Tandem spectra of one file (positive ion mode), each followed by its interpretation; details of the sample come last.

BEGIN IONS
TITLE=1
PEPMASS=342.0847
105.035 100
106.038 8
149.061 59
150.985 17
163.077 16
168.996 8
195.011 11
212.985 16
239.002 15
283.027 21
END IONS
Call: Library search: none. Tentative formulas, best first: C13H17N3O6P+ (score 0.13, explains 85%). It comes off at 6.0 min.

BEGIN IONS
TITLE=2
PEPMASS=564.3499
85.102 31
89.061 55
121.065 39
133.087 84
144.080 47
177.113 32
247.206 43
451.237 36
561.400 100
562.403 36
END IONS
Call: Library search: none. No formula scored well. Small ions: 85.102 C6H13+. It comes off at 6.9 min.

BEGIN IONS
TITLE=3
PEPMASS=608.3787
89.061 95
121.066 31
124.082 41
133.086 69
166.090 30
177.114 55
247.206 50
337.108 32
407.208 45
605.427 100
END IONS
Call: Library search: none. No formula scored well. Small ions: 89.061 C4H9O2+. Commonly read as 89.061 (polyethylene glycol unit), though other structures fit. It comes off at 6.9 min.

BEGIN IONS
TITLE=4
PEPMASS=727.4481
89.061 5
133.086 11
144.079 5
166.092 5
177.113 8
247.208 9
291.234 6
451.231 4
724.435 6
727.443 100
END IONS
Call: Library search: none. No formula scored well. Small ions: 89.061 C4H9O2+. Commonly read as 89.061 (polyethylene glycol unit), though other structures fit. It comes off at 6.9 min.

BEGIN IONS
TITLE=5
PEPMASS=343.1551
95.052 3
105.035 99 C7H5O+
106.037 7
132.081 4
163.076 100 C10H11O2+
164.079 8
168.079 4
169.078 3
181.047 3
215.081 11
END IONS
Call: [M+H]+ of C20H22O5; best candidate, uncertain: Di(propylene glycol) dibenzoate, CC(COCC(C)OC(=O)c1ccccc1)OC(=O)c1ccccc1. Class: Benzene and substituted derivatives. It comes off at 4.0 min.
Structure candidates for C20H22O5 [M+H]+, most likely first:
  Di(propylene glycol) dibenzoate, CC(COCC(C)OC(=O)c1ccccc1)OC(=O)c1ccccc1 60%
  2-(2-benzoyloxypropoxy)propyl benzoate, CC(COC(=O)c1ccccc1)OCC(C)OC(=O)c1ccccc1 11%
  3-(3-benzoyloxypropoxy)propyl benzoate, O=C(OCCCOCCCOC(=O)c1ccccc1)c1ccccc1 10%
  2-(1-benzoyloxypropan-2-yloxy)propyl benzoate, CC(COC(=O)c1ccccc1)OC(C)COC(=O)c1ccccc1 9%
  none of these 10%

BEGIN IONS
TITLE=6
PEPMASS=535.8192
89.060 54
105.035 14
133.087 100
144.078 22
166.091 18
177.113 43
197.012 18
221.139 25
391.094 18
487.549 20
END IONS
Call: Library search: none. No formula scored well. Small ions: 89.060 C4H9O2+. Commonly read as 89.060 (polyethylene glycol unit), though other structures fit. It comes off at 4.0 min.

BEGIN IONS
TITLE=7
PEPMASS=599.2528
253.134 40 C16H17N2O+
269.130 23 C16H17N2O2+
271.108 37 C15H15N2O3+
287.140 100 C16H19N2O3+
288.143 23
299.139 34 C17H19N2O3+
313.119 26 C17H17N2O4+
498.229 30
581.242 34 C33H33N4O6+ (loss of H2O)
599.254 97 C33H35N4O7+ (precursor)
END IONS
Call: Tentative composition C33H35N4O7+. Class: Tetrapyrroles and derivatives. It comes off at 5.3 min.
Structure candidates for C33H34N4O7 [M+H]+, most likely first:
  C=CC1=C(C)C(=Cc2[nH]c(C(=O)c3[nH]c(C=C4NC(=O)C(C)=C4C=C)c(C)c3CCC(=O)O)c(CCC(=O)O)c2C)NC1=O 34%
  none of these 66%

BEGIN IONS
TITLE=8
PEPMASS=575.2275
233.079 3
259.097 3
261.110 61 C13H18NaO4+
262.113 9
337.106 100
338.110 15
339.116 4
365.134 22 C20H22NaO5+
366.141 3
387.210 5
END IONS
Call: Tentative composition C31H36NaO9+. It comes off at 4.7 min.

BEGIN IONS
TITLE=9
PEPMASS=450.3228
135.117 16 C10H15+
158.082 21 C7H12NO3+ from *C(C)CCC(=O)NCC(=O)O
161.133 19 C12H17+
201.164 31 C15H21+
215.180 17 C16H23+
321.259 25 C24H33+
339.269 51 C24H35O+
340.274 17
414.304 100 C26H40NO3+ (loss of 2 H2O)
415.306 33
END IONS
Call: [M+H]+ of C26H43NO5, probably Glycoursodeoxycholic acid, CC(CCC(=O)NCC(=O)O)C1CCC2C3C(O)CC4CC(O)CCC4(C)C3CCC12C. Class: Steroids and steroid derivatives. It comes off at 5.3 min.
Structure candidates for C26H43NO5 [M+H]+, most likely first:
  Glycoursodeoxycholic acid, CC(CCC(=O)NCC(=O)O)C1CCC2C3C(O)CC4CC(O)CCC4(C)C3CCC12C 83%
  glycodeoxycholic acid, CC(CCC(=O)NCC(=O)O)C1CCC2C3CCC4CC(O)CCC4(C)C3CC(O)C12C 3%
  none of these 14%

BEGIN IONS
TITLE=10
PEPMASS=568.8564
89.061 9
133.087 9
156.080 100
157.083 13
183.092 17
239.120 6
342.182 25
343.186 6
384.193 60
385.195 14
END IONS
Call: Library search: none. No formula scored well. Small ions: 89.061 C4H9O2+. It comes off at 4.0 min.

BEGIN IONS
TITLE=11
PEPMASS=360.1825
77.041 1
95.050 2
105.035 93 C7H5O+
106.038 8
163.077 100 C10H11O2+
164.080 11
179.003 2
197.013 3
215.024 5
319.051 1
END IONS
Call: [M+NH4]+ of C20H22O5; best candidate, uncertain: Di(propylene glycol) dibenzoate, CC(COCC(C)OC(=O)c1ccccc1)OC(=O)c1ccccc1. Class: Benzene and substituted derivatives. It comes off at 6.8 min.
Structure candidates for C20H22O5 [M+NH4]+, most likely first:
  Di(propylene glycol) dibenzoate, CC(COCC(C)OC(=O)c1ccccc1)OC(=O)c1ccccc1 63%
  2-(2-benzoyloxypropoxy)propyl benzoate, CC(COC(=O)c1ccccc1)OCC(C)OC(=O)c1ccccc1 14%
  2-(1-benzoyloxypropan-2-yloxy)propyl benzoate, CC(COC(=O)c1ccccc1)OC(C)COC(=O)c1ccccc1 6%
  3-(3-benzoyloxypropoxy)propyl benzoate, O=C(OCCCOCCCOC(=O)c1ccccc1)c1ccccc1 4%
  none of these 13%

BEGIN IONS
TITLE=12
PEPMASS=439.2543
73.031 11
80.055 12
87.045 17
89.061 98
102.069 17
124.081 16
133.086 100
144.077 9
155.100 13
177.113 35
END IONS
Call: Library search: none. No formula scored well. Small ions: 89.061 C4H9O2+, 87.045 C4H7O2+. Commonly read as 89.061 (polyethylene glycol unit), though other structures fit. It comes off at 3.8 min.

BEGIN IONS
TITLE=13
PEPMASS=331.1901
105.035 29 C7H5O+
106.039 4
149.061 100 C9H9O2+
150.064 12
197.014 3
215.023 4
END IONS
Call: [M+Na]+ of C18H28O4; best candidate, uncertain: 2-(2-heptoxyethoxy)ethyl benzoate, CCCCCCCOCCOCCOC(=O)c1ccccc1. It comes off at 6.5 min.
Structure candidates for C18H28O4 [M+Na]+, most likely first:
  2-(2-heptoxyethoxy)ethyl benzoate, CCCCCCCOCCOCCOC(=O)c1ccccc1 58%
  none of these 42%

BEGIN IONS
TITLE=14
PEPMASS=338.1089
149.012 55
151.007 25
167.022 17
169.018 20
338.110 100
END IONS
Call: Tentative composition C18H18NaO5+. The selected precursor is its M+1 isotope peak. It comes off at 5.4 min.

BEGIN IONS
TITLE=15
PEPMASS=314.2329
85.029 14 C4H5O2+
105.034 36 C7H5O+
106.038 3
107.086 1
133.101 1
144.103 2
149.060 100 C9H9O2+
150.064 10
255.160 2
314.234 3 C17H32NO4+ (precursor)
END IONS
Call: Composition C17H32NO4+; not identified further. This scan alone may not settle the call. It comes off at 4.7 min.

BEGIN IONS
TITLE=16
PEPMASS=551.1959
105.035 11
149.061 100 C9H9O2+
150.062 8
163.075 5 C10H11O2+
193.084 4
197.012 4
337.109 6 C20H17O5+
338.107 5
475.207 9
549.336 4
END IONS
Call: C30H31O10+; most likely C30H30O10 as [M+H]+. No structure assigned. This scan alone may not settle the call. It comes off at 6.7 min.
Structure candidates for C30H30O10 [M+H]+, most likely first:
  O=C(OCCOCCOC(=O)c1ccccc1C(=O)OCCOCCOC(=O)c1ccccc1)c1ccccc1 (in silico) 14%
  none of these 86%

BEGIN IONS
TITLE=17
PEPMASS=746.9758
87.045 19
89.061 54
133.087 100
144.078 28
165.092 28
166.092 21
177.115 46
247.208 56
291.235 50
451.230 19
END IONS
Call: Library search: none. No formula scored well. Small ions: 89.061 C4H9O2+, 87.045 C4H7O2+. Commonly read as 89.061 (polyethylene glycol unit), though other structures fit. It comes off at 6.9 min.

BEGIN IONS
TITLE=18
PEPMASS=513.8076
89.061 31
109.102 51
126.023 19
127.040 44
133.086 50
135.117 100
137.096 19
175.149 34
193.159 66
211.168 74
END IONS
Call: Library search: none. No formula scored well. Small ions: 135.117 C10H15+, 109.102 C8H13+, 89.061 C4H9O2+. Commonly read as 89.061 (polyethylene glycol unit), though other structures fit. It comes off at 3.9 min.

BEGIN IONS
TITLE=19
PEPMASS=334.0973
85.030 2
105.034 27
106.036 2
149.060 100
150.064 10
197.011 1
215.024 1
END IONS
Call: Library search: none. No formula scored well. It comes off at 4.2 min.

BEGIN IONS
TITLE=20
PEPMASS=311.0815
92.050 21 C6H6N+ from *c1ccc(N)cc1
108.045 37 C6H6NO+
154.062 11 C6H8N3O2+ from *Nc1cc(OC)nc(OC)n1
155.069 8
156.012 39 C6H6NO2S+ from *S(=O)(=O)c1ccc(N)cc1
156.077 100 C6H10N3O2+ from *Nc1cc(OC)nc(OC)n1
173.059 7
218.023 7 C6H8N3O4S+ from *S(=O)(=O)Nc1cc(OC)nc(OC)n1
245.103 11 C12H13N4O2+ (loss of H2O2S)
311.081 17 C12H15N4O4S+ (precursor)
END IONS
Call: [M+H]+ of C12H14N4O4S, probably Sulfadimethoxine, COc1cc(NS(=O)(=O)c2ccc(N)cc2)nc(OC)n1. Class: Benzene and substituted derivatives. It comes off at 3.9 min.
Structure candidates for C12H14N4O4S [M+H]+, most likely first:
  Sulfadimethoxine, COc1cc(NS(=O)(=O)c2ccc(N)cc2)nc(OC)n1 79%
  sulphamoprine, COc1cc(OC)nc(NS(=O)(=O)c2ccc(N)cc2)n1 9%
  Sulfadoxine, COc1ncnc(NS(=O)(=O)c2ccc(N)cc2)c1OC 5%
  none of these 7%

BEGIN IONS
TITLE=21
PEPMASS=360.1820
105.035 47 C7H5O+
149.061 100 C9H9O2+
150.064 12
163.077 22 C10H11O2+
END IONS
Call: Tentative composition C20H26NO5+. It comes off at 6.0 min.

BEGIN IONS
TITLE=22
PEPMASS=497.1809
105.034 5 C7H5O+
215.024 6
233.080 28 C11H14NaO4+
277.075 6
285.071 4
381.096 29 C19H18NaO7+
382.104 5
497.180 100 C25H30NaO9+ (precursor)
END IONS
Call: C25H30NaO9+; most likely C25H30O9 as [M+Na]+. No structure assigned. Class: Benzene and substituted derivatives. It comes off at 5.7 min.

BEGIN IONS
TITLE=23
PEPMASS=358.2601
81.071 35 C6H9+
85.030 9 C4H5O2+
95.086 77 C7H11+
105.035 73 C7H5O+
137.133 86 C10H17+
138.135 11
144.102 19 C7H14NO2+
155.145 58 C10H19O+
163.076 100 C10H11O2+
358.259 65 C19H36NO5+ (precursor)
END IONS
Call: C19H36NO5+; most likely C19H35NO5 as [M+H]+. No structure assigned. It comes off at 4.6 min.

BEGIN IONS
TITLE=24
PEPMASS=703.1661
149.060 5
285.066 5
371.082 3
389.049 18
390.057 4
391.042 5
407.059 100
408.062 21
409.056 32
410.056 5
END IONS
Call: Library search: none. Tentative formulas, best first: C28H35N2O17S+ (score 0.26, explains 100%). It comes off at 6.1 min.

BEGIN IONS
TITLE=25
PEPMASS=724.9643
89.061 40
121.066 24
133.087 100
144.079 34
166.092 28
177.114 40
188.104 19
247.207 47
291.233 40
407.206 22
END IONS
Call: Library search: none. No formula scored well. Small ions: 89.061 C4H9O2+. Commonly read as 89.061 (polyethylene glycol unit), though other structures fit. It comes off at 6.9 min.

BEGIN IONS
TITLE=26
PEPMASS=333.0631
105.034 28 C7H5O+
106.038 2
149.060 100 C9H9O2+
150.064 11
197.012 1
227.118 1
241.097 2
255.112 3
283.112 1
333.066 2 C12H14N4NaO4S+ (precursor)
END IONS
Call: [M+Na]+ of C12H14N4O4S, probably Sulfadimethoxine, COc1cc(NS(=O)(=O)c2ccc(N)cc2)nc(OC)n1. Class: Benzene and substituted derivatives. Another ion of the same compound would help confirm this. It comes off at 3.9 min.

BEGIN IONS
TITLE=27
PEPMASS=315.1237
77.040 1
105.034 31 C7H5O+
106.039 4
149.060 100 C9H9O2+
150.064 11
151.065 1
299.140 1
END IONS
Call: [M+H]+ of C18H18O5; best candidate, uncertain: Diethylene glycol dibenzoate, O=C(OCCOCCOC(=O)c1ccccc1)c1ccccc1. It comes off at 4.3 min.
Structure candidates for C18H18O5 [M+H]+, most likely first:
  Diethylene glycol dibenzoate, O=C(OCCOCCOC(=O)c1ccccc1)c1ccccc1 56%
  none of these 44%

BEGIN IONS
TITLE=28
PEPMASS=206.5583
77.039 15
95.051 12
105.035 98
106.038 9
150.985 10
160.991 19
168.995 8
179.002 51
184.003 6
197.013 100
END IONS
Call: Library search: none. No formula scored well. It comes off at 6.0 min.

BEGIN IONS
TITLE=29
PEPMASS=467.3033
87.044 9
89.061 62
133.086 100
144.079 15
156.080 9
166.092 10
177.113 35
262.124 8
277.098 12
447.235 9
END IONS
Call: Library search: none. No formula scored well. Small ions: 89.061 C4H9O2+, 87.044 C4H7O2+. Commonly read as 89.061 (polyethylene glycol unit), though other structures fit. It comes off at 3.8 min.

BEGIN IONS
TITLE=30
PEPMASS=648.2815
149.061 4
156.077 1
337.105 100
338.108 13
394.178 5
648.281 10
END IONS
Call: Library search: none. Tentative formulas, best first: C36H42NO10+ (score 0.19, explains 94%). It comes off at 4.2 min.

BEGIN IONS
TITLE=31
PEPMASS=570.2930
156.081 100 C11H10N+
157.084 12
183.093 13 C12H11N2+
239.119 7 C15H15N2O+
342.181 17
384.193 42 C21H26N3O4+
385.196 11
469.157 8
487.168 13
570.294 8 C29H40N5O7+ (precursor)
END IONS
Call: Tentative composition C29H40N5O7+. Class: Carboxylic acids and derivatives. It comes off at 4.1 min.

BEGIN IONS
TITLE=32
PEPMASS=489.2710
149.060 7 C9H9O2+
215.024 7
227.122 3
261.129 4 C19H17O+
319.137 28 C12H24NaO8+
320.140 5
431.257 6
471.245 4
487.294 4
489.269 100 C22H42NaO10+ (precursor)
END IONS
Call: C22H42NaO10+; most likely C22H42O10 as [M+Na]+. No structure assigned. This scan alone may not settle the call. It comes off at 5.1 min.

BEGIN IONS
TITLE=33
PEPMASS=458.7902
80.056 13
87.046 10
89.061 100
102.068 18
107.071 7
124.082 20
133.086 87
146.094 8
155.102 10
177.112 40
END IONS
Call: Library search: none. No formula scored well. Small ions: 107.071 C4H11O3+, 89.061 C4H9O2+. Commonly read as 89.061 (polyethylene glycol unit), though other structures fit. It comes off at 3.8 min.

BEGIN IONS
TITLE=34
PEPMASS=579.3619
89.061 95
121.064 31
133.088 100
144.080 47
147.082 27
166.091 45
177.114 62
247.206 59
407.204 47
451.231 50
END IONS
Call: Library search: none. No formula scored well. Small ions: 89.061 C4H9O2+. Commonly read as 89.061 (polyethylene glycol unit), though other structures fit. It comes off at 6.9 min.

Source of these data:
Sample origin: Homo sapiens
Instrument: maXis
Study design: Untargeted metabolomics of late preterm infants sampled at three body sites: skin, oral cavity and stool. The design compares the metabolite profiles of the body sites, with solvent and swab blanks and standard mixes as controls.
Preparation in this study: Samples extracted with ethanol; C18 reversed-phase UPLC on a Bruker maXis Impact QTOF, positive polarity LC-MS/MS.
Material: feces
Method: C18 RP-UPLC maXis Impact positive mode
Clinical group: healthy late preterm infant
Accession: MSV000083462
